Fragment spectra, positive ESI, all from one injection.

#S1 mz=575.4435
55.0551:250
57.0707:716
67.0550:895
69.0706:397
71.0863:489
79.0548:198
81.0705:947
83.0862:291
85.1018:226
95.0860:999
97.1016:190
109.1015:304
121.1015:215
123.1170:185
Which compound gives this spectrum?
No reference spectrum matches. Formula: undetermined. Low-mass fragments fit 123.1170 C9H15+, 121.1015 C9H13+, 109.1015 C8H13+, 97.1016 C7H13+, 95.0860 C7H11+, 85.1018 C6H13+, 83.0862 C6H11+, 81.0705 C6H9+, 79.0548 C6H7+, 71.0863 C5H11+, 69.0706 C5H9+. RT = 21.1 min

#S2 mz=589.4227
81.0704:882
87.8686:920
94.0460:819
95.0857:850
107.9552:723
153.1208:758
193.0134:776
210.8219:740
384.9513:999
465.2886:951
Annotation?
Ion formula probably C32H62O7P+. This scan alone may not settle the call. RT = 21.1 min

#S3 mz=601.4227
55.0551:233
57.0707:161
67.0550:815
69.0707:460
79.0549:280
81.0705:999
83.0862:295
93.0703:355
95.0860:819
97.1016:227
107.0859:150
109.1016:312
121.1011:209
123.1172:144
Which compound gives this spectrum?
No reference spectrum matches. Formula candidates: C33H62O7P+, score 0.48. Low-mass fragments fit 123.1172 C9H15+, 109.1016 C8H13+, 107.0859 C8H11+, 97.1016 C7H13+, 95.0860 C7H11+, 93.0703 C7H9+, 83.0862 C6H11+, 81.0705 C6H9+, 79.0549 C6H7+, 67.0550 C5H7+. RT = 21.1 min

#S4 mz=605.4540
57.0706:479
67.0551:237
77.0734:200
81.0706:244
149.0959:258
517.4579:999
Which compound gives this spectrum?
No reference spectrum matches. Formula: undetermined. Low-mass fragments fit 81.0706 C6H9+, 57.0706 C4H9+. RT = 21.1 min

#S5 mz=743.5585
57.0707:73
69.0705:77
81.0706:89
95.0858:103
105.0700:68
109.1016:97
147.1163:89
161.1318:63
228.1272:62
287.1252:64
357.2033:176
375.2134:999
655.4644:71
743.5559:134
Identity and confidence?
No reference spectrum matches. Formula: undetermined. Low-mass fragments fit 109.1016 C8H13+, 105.0700 C8H9+, 95.0858 C7H11+, 81.0706 C6H9+, 69.0705 C5H9+. RT = 21.1 min

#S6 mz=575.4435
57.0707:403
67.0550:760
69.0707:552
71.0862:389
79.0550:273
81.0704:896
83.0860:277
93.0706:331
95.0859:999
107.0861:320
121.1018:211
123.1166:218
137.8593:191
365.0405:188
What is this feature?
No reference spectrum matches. Formula: undetermined. Low-mass fragments fit 121.1018 C9H13+, 107.0861 C8H11+, 95.0859 C7H11+, 93.0706 C7H9+, 83.0860 C6H11+, 81.0704 C6H9+, 79.0550 C6H7+, 71.0862 C5H11+. RT = 21.1 min

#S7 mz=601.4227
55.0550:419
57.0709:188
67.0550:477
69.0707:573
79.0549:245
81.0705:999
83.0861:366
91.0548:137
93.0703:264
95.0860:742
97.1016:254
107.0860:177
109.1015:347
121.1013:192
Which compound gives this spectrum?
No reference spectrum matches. Formula: undetermined. Low-mass fragments fit 121.1013 C9H13+, 109.1015 C8H13+, 107.0860 C8H11+, 97.1016 C7H13+, 95.0860 C7H11+, 93.0703 C7H9+, 91.0548 C7H7+, 83.0861 C6H11+, 81.0705 C6H9+, 79.0549 C6H7+. RT = 21.1 min

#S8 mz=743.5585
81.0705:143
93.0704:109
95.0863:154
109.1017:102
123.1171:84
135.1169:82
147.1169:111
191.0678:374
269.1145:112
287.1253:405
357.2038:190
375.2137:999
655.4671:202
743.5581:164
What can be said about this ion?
Ion formula probably C47H76NaO5+. RT = 21.2 min

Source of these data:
Organism: Homo sapiens
Mass spectrometer: Q Exactive Plus
Study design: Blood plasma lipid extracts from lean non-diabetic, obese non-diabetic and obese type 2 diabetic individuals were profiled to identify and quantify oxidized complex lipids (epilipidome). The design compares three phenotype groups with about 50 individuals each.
Material: blood plasma
Extract: MTBE/methanol
Title: Epilipidomics platform for holistic profiling of oxidized complex lipids in blood plasma of obese individuals
